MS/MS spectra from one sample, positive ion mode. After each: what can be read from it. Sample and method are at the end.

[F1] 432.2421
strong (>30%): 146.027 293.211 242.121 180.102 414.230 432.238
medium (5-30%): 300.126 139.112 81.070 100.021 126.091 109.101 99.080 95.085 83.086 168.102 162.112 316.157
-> Ion C21H38NO6S+, likely [M+H]+ of C21H37NO6S; structure open. This scan alone may not settle the call. (p = 0.77). RT 4.3 min.
Fragment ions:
81.070 = C6H9+
83.086 = C6H11+
95.085 = C7H11+
99.080 = C6H11O+
100.021 = C4H6NS+
109.101 = C8H13+
126.091 = C7H12NO+
139.112 = C9H15O+
146.027 = C5H8NO2S+
162.112 = C7H16NO3+
168.102 = C9H14NO2+
180.102 = C10H14NO2+
242.121 = C12H20NO2S+ (C9H18O4 lost)
293.211 = C18H29O3+ (C3H9NO3S lost)
300.126 = C14H22NO4S+ (C7H16O2 lost)
316.157 = C15H26NO4S+ (C6H12O2 lost)
414.230 = C21H36NO5S+ (H2O lost)
432.238 = precursor
Chance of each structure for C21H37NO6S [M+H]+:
CCCCCC(O)C(C=CC(=O)CCCCCCCC(=O)O)SCC(N)C(=O)O (in silico) 9%
CCCCCC1OC1C(CC(=O)CCCCCCCC(=O)O)SCC(N)C(=O)O (in silico) 5%
something else 86%

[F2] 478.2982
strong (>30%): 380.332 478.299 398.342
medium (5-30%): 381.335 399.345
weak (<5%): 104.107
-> Ion formula probably C27H44NO4S+. Likely class: Steroids and steroid derivatives. (p = 0.63). RT 4.2 min.
Fragment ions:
380.332 = C27H42N+ (H2O4S lost)
398.342 = C27H44NO+ (SO3 lost)
478.299 = precursor

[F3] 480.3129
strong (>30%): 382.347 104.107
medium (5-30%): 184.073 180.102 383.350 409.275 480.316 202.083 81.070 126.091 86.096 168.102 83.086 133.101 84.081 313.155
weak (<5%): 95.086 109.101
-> Tentative formulas, best first: C27H46NO4S+ 0.65. Top candidate: [M+H]+ of C27H45NO4S. If C27H46NO4S+: peaks explained: 409.275 C24H41O3S+, 382.347 C27H44N+, 180.102 C10H14NO2+, 168.102 C9H14NO2+, 133.101 C10H13+, 126.091 C7H12NO+, 109.101 C8H13+, 104.107 C5H14NO+, 95.086 C7H11+, 86.096 C5H12N+, 84.081 C5H10N+, 83.086 C6H11+, 81.070 C6H9+. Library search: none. RT 4.3 min.

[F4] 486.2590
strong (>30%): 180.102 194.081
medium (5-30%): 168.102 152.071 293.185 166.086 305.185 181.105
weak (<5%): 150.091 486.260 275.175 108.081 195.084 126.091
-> Ion C26H36N3O6+, likely [M+H]+ of C26H35N3O6; structure open. (p = 0.81). RT 4.2 min.
Fragment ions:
150.091 = C9H12NO+
152.071 = C8H10NO2+
166.086 = C9H12NO2+
168.102 = C9H14NO2+
180.102 = C10H14NO2+
194.081 = C10H12NO3+
293.185 = C16H25N2O3+ (C10H11NO3 lost)
305.185 = C17H25N2O3+ (C9H11NO3 lost)
486.260 = precursor
Chance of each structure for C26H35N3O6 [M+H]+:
CCC1C(=O)NC(Cc2[nH]c(Cc3[nH]c(C=O)c(C)c3CCC(=O)O)c(CCC(=O)O)c2C)C1C (in silico) 12%
something else 88%

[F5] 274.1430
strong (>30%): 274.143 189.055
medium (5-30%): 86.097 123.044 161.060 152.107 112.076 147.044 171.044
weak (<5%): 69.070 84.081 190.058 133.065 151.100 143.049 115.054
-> Tentatively O=C(C=CC=Cc1ccc(O)c(O)c1)N1CCCCC1 (C16H19NO3, [M+H]+). Likely class: Piperidines. (p = 0.66). RT 4.1 min.
Fragment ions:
69.070 = C5H9+
84.081 = C5H10N+ (C11H10O3 lost)
86.097 = C5H12N+ (C11H8O3 lost)
112.076 = C6H10NO+ (C10H10O2 lost)
123.044 = C7H7O2+ (C9H13NO lost)
147.044 = C9H7O2+ (C7H13NO lost)
152.107 = C9H14NO+ (C7H6O2 lost)
161.060 = C10H9O2+ (C6H11NO lost)
171.044 = C11H7O2+ (C5H13NO lost)
189.055 = C11H9O3+ (C5H11N lost)
274.143 = precursor
Chance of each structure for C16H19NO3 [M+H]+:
O=C(C=CC=Cc1ccc(O)c(O)c1)N1CCCCC1 66%
something else 34%

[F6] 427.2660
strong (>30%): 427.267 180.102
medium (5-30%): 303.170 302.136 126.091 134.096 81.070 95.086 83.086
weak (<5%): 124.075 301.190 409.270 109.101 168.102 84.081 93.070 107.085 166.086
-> Ion formula C21H40NaO7+; adduct and structure open. Another ion of the same compound would help confirm this. RT 4.3 min.

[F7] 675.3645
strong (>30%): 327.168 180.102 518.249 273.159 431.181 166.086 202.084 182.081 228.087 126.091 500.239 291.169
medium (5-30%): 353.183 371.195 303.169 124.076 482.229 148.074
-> No confident formula. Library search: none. RT 4.0 min.

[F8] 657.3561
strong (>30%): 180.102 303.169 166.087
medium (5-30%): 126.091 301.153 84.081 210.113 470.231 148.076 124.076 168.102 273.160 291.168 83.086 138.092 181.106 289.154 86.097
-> Tentatively CC(C)c1nc(CN(C)C(=O)NC(CCN2CCOCC2)C(=O)NC(CCC(N)Cc2ccccc2)Cc2ccccc2)cs1 (C35H50N6O3S, [M+Na]+). Another ion of the same compound would help confirm this. (p = 0.51). RT 4.2 min.
Fragment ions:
83.086 = C6H11+
84.081 = C5H10N+
86.097 = C5H12N+
124.076 = C7H10NO+
126.091 = C7H12NO+
138.092 = C8H12NO+
148.076 = C9H10NO+
166.087 = C9H12NO2+
168.102 = C9H14NO2+
180.102 = C10H14NO2+
210.113 = C11H16NO3+
291.168 = C14H24N2NaO3+

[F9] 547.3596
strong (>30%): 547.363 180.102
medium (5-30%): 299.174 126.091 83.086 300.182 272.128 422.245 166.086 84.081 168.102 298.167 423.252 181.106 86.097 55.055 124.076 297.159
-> Low-mass fragments fit 86.097 C5H12N+, 84.081 C5H10N+, 83.086 C6H11+, 55.055 C4H7+. Possible markers: 84.081 (lysine or pipecolate immonium). No confident formula. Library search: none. RT 4.2 min.

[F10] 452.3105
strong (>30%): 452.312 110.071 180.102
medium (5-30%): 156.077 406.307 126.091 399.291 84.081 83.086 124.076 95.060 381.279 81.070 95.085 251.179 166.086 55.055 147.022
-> Ion C24H42N3O5+, likely [M+H]+ of C24H41N3O5; structure open. (p = 0.80). RT 4.1 min.
Fragment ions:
55.055 = C4H7+
81.070 = C6H9+
83.086 = C6H11+
84.081 = C5H10N+
95.060 = C5H7N2+
95.085 = C7H11+
110.071 = C5H8N3+
124.076 = C7H10NO+
126.091 = C7H12NO+
156.077 = C6H10N3O2+
166.086 = C9H12NO2+
180.102 = C10H14NO2+
381.279 = C24H35N3O+•
406.307 = C23H40N3O3+ (CH2O2 lost)
452.312 = precursor
Chance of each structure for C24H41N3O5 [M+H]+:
O=C(CCCCCCCC1OC1CCCCCCCCO)NC(Cc1cnc[nH]1)C(=O)O (in silico) 8%
O=C(O)CCCCCCCCCCCCCCCCC(=O)NC(Cc1cnc[nH]1)C(=O)O (in silico) 8%
something else 84%

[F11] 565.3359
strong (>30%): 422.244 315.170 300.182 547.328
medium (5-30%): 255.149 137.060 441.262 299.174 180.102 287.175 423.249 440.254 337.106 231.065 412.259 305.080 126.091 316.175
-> Precursor loses H2O to 547.328. Tentative formulas, best first: C32H45N4O5+ 0.08. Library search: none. RT 4.1 min.

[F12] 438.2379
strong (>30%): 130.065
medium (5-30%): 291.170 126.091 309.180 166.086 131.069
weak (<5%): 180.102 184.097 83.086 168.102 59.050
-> Ion C25H32N3O4+, likely [M+H]+ of C25H31N3O4; structure open. (p = 0.75). RT 4.3 min.
Fragment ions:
83.086 = C6H11+
126.091 = C7H12NO+
130.065 = C9H8N+
166.086 = C9H12NO2+
180.102 = C10H14NO2+
184.097 = C9H14NO3+
291.170 = C16H23N2O3+ (C9H9NO lost)
309.180 = C16H25N2O4+ (C9H7N lost)

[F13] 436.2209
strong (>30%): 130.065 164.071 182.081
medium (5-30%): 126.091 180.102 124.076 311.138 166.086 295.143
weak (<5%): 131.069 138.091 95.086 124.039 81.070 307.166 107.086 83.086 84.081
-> Ion formula probably C25H30N3O4+. (p = 0.66). RT 4.1 min.
Fragment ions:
95.086 = C7H11+
124.076 = C7H10NO+
126.091 = C7H12NO+
130.065 = C9H8N+
138.091 = C8H12NO+
164.071 = C9H10NO2+
166.086 = C9H12NO2+
180.102 = C10H14NO2+
182.081 = C9H12NO3+
295.143 = C18H19N2O2+ (C7H11NO2 lost)
311.138 = C18H19N2O3+ (C7H11NO lost)

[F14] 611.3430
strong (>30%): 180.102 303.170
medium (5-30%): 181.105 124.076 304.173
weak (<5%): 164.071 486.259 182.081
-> Ion formula probably C33H47N4O7+. (p = 0.88). RT 4.2 min.
Fragment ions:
124.076 = C7H10NO+
180.102 = C10H14NO2+
303.170 = C17H23N2O3+

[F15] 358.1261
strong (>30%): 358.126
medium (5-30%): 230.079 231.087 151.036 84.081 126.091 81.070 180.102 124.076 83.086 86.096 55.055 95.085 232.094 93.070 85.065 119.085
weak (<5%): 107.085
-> Ion formula probably C17H21NNaO6+. (p = 0.59). RT 4.0 min.
Fragment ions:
55.055 = C4H7+
81.070 = C6H9+
83.086 = C6H11+
84.081 = C5H10N+
85.065 = C5H9O+
86.096 = C5H12N+
93.070 = C7H9+
95.085 = C7H11+
107.085 = C8H11+
119.085 = C9H11+
124.076 = C7H10NO+
126.091 = C7H12NO+
151.036 = C6H8NaO3+
180.102 = C10H14NO2+ (C7H7NaO4 lost)
230.079 = C11H13NNaO3+ (C6H8O3 lost)
231.087 = C10H15O6+ (C7H6NNa lost)
232.094 = C11H15NNaO3+ (C6H6O3 lost)
358.126 = precursor

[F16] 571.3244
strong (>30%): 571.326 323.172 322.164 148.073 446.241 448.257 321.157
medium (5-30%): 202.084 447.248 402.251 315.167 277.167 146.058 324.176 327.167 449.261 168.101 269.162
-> Ion formula probably C32H44N4NaO4+. (p = 0.66). RT 4.3 min.
Fragment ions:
146.058 = C7H9NNaO+
148.073 = C7H11NNaO+
168.101 = C9H14NO2+
202.084 = C10H13NNaO2+
315.167 = C16H24N2NaO3+
327.167 = C17H24N2NaO3+
402.251 = C24H33N3NaO+ (C8H11NO3 lost)
447.248 = C25H34N3NaO3+•
571.326 = precursor

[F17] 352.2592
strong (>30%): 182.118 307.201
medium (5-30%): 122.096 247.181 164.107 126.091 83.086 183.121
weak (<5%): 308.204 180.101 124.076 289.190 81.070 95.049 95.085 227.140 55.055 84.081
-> Ion formula probably C19H34N3O3+. (p = 0.82). RT 4.1 min.
Fragment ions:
83.086 = C6H11+
122.096 = C8H12N+
124.076 = C7H10NO+
126.091 = C7H12NO+
164.107 = C10H14NO+ (C9H20N2O2 lost)
180.101 = C10H14NO2+ (C9H20N2O lost)
182.118 = C10H16NO2+ (C9H18N2O lost)
247.181 = C15H23N2O+ (C4H11NO2 lost)
289.190 = C17H25N2O2+ (C2H9NO lost)
307.201 = C17H27N2O3+ (C2H7N lost)

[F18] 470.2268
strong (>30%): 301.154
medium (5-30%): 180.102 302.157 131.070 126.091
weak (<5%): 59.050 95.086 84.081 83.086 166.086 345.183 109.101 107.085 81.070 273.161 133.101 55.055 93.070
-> Tentative formulas, best first: C25H32N3O6+ 0.19. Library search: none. RT 4.3 min.

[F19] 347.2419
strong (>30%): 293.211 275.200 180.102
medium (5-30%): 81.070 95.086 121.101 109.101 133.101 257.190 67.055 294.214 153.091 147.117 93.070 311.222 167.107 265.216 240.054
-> Ion C18H35O6+, likely [M+H]+ of C18H34O6; structure open. Likely class: Fatty Acyls. (p = 0.99). RT 4.3 min.
Fragment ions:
67.055 = C5H7+
81.070 = C6H9+
93.070 = C7H9+
95.086 = C7H11+
109.101 = C8H13+
121.101 = C9H13+
133.101 = C10H13+
147.117 = C11H15+
153.091 = C9H13O2+ (C9H22O4 lost)
167.107 = C10H15O2+ (C8H20O4 lost)
257.190 = C18H25O+ (H10O5 lost)
265.216 = C17H29O2+ (CH6O4 lost)
275.200 = C18H27O2+ (H8O4 lost)
293.211 = C18H29O3+ (3 H2O lost)
311.222 = C18H31O4+ (2 H2O lost)
Chance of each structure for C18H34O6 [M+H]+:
Phloionic acid, O=C(O)CCCCCCCC(O)C(O)CCCCCCCC(=O)O 30%
something else 70%

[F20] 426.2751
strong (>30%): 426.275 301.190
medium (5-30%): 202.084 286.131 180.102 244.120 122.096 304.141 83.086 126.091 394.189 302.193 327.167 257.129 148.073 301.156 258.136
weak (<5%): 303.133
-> Low-mass fragments fit 122.096 C8H12N+, 83.086 C6H11+. No confident formula. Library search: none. RT 4.2 min.

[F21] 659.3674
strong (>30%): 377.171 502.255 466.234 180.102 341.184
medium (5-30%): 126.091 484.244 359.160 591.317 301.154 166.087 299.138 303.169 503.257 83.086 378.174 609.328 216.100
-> Low-mass fragments fit 126.091 C7H12NO+, 83.086 C6H11+. No confident formula. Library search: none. RT 4.2 min.

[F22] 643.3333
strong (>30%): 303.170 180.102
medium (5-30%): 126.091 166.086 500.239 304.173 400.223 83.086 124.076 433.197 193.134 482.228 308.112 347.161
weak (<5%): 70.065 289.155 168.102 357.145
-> Ion C33H47N4O9+, likely [M+H]+ of C33H46N4O9; structure open. This scan alone may not settle the call. (p = 0.75). RT 4.1 min.
Fragment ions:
70.065 = C4H8N+
83.086 = C6H11+
124.076 = C7H10NO+
126.091 = C7H12NO+
166.086 = C9H12NO2+
168.102 = C9H14NO2+
180.102 = C10H14NO2+
193.134 = C11H17N2O+
289.155 = C16H21N2O3+
303.170 = C17H23N2O3+
308.112 = C15H18NO6+
347.161 = C18H23N2O5+
357.145 = C19H21N2O5+
400.223 = C22H30N3O4+
433.197 = C22H29N2O7+
482.228 = C26H32N3O6+ (C7H15NO3 lost)
500.239 = C26H34N3O7+ (C7H13NO2 lost)

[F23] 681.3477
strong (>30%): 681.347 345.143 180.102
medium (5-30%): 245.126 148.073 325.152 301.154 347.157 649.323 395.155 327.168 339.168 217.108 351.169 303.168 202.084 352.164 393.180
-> Precursor loses CH4O to 649.323. No confident formula. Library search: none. RT 4.2 min.

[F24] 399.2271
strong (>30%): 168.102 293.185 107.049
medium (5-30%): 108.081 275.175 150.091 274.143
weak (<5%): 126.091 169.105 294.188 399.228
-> Ion C23H31N2O4+, likely [M+H]+ of C23H30N2O4; structure open. (p = 0.85). RT 4.3 min.
Fragment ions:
107.049 = C7H7O+
108.081 = C7H10N+
150.091 = C9H12NO+
168.102 = C9H14NO2+
274.143 = C16H20NO3+ (C7H11NO lost)
275.175 = C16H23N2O2+ (C7H8O2 lost)
293.185 = C16H25N2O3+ (C7H6O lost)
399.228 = precursor

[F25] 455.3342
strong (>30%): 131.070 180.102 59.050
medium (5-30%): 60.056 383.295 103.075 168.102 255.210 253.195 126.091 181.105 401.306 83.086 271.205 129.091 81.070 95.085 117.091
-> Low-mass fragments fit 95.085 C7H11+, 83.086 C6H11+, 81.070 C6H9+, 59.050 C3H7O+. No confident formula. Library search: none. RT 4.3 min.

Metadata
Organism or sample type: Homo sapiens
Instrument: Q Exactive
Method: C18 RP UHPLC positive, Q Exactive
Material: stool
Treatment: stored dry (no buffer)
Study: Neurogerm Core buffer-stored samples.
Tags: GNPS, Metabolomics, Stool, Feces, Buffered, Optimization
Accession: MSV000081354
